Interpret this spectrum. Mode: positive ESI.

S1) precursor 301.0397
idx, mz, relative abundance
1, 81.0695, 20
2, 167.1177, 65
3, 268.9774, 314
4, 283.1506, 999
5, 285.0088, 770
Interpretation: Likely siloxane background ion. Estimated probability 0.95. tR 3.0 min.

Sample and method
Organism: Homo sapiens
Acquired on: Q Exactive
Method: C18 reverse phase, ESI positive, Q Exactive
Material: tooth powder
Extract: methanol-water (1:1)
Clinical group: no disease reported
Data set: phase2 1000 teeth
Repository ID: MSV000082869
